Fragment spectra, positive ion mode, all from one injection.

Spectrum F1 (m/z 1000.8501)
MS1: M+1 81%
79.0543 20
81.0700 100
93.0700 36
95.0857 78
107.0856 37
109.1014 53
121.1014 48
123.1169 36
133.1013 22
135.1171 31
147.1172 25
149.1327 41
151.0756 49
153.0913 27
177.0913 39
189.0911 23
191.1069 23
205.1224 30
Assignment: Low-mass fragments fit 153.0913 C9H13O2+, 151.0756 C9H11O2+, 149.1327 C11H17+, 147.1172 C11H15+, 135.1171 C10H15+, 133.1013 C10H13+, 123.1169 C9H15+, 109.1014 C8H13+, 107.0856 C8H11+, 95.0857 C7H11+, 93.0700 C7H9+, 81.0700 C6H9+, 79.0543 C6H7+. RT = 10.3 min Collision energy 30.

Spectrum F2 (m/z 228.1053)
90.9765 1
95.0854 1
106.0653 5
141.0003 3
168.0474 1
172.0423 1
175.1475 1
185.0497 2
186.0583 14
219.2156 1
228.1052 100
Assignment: Neutral losses: C3H6 to 186.0583. Tentative formulas, best first: C11H18NO2S+ (59% of fragment height). Top candidate: [M+H]+ of C11H17NO2S. If C11H18NO2S+: main product ions: 186.0583 C8H12NO2S+, 172.0423 C7H10NO2S+, 168.0474 C8H10NOS+, 141.0003 C6H5O2S+, 106.0653 C7H8N+, 95.0854 C7H11+. RT = 10.5 min Collision energy 30.

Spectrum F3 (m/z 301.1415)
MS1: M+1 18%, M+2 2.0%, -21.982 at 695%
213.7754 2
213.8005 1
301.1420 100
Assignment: The ion is C16H22NaO4+. This scan alone may not settle the call. RT = 10.4 min Collision energy 30.

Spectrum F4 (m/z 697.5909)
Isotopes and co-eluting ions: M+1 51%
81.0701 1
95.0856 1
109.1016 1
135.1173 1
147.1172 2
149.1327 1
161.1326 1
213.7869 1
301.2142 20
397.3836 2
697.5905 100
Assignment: Ion C47H78NaO2+, likely [M+Na]+ of C47H78O2; structure open. Class: Steroids and steroid derivatives. RT = 10.3 min Collision energy 30.
Fragment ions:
  95.0856 C7H11+
  109.1016 C8H13+
  147.1172 C11H15+
  161.1326 C12H17+
  301.2142 C18H30NaO2+
  397.3836 C29H49+
  697.5905 C47H78NaO2+ (precursor)
Chance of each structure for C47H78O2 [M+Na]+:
  0.30 CCCCCC=CCC=CCC=CCCCCC(=O)OC1CCC2(C)C(=CCC3C2CCC2(C)C(C(C)CCC(CC)C(C)C)CCC32)C1
  0.70 other

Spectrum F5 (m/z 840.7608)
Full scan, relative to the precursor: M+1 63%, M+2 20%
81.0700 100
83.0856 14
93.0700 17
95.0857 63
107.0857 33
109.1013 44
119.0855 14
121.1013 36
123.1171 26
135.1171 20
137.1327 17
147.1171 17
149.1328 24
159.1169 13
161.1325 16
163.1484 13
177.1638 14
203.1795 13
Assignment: Ion C58H98NO2+, likely [M+NH4]+ of C58H94O2; structure open. RT = 10.3 min Collision energy 30.
Fragment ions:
  81.0700 C6H9+
  83.0856 C6H11+
  93.0700 C7H9+
  95.0857 C7H11+
  107.0857 C8H11+
  109.1013 C8H13+
  119.0855 C9H11+
  123.1171 C9H15+
  135.1171 C10H15+
  137.1327 C10H17+
  147.1171 C11H15+
  149.1328 C11H17+
  159.1169 C12H15+
  161.1325 C12H17+
  163.1484 C12H19+
  177.1638 C13H21+
  203.1795 C15H23+

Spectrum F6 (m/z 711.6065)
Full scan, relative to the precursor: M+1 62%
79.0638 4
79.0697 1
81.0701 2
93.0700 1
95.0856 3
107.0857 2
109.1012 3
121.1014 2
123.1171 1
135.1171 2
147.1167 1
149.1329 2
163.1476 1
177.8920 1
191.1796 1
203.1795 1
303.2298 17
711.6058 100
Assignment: Ion C48H80NaO2+, likely [M+Na]+ of C48H80O2; structure open. Another ion of the same compound would help confirm this. RT = 10.4 min Collision energy 30.
Fragment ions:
  81.0701 C6H9+
  93.0700 C7H9+
  95.0856 C7H11+
  107.0857 C8H11+
  109.1012 C8H13+
  123.1171 C9H15+
  135.1171 C10H15+
  147.1167 C11H15+
  149.1329 C11H17+
  163.1476 C12H19+
  191.1796 C14H23+
  203.1795 C15H23+
  303.2298 C18H32NaO2+
  711.6058 C48H80NaO2+ (precursor)

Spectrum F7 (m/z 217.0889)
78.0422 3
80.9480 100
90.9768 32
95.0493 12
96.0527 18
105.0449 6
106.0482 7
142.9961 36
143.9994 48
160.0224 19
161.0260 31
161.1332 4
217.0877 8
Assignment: Neutral losses: C4H8 to 161.0260. Low-mass fragments fit 95.0493 C6H7O+. The spectrum may be mixed. RT = 10.5 min Collision energy 30.

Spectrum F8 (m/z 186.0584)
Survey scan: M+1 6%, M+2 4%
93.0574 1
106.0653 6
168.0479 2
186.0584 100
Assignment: Best ion formula, uncertain: C8H12NO2S+. This spectrum alone may not be enough to confirm it. RT = 10.4 min Collision energy 30.
Fragment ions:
  93.0574 C6H7N+•
  106.0653 C7H8N+ (CH4O2S lost)
  168.0479 C8H10NOS+ (H2O lost)
  186.0584 C8H12NO2S+ (precursor)

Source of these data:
Sample origin: Arabidopsis thaliana
Instrument: Thermo Q Exactive HF hybrid Orbitrap
Material: plant tissue
Method: lipidomics, CSH C18, positive mode
Study: Arabidopsis Nit1 knockout metabolomics
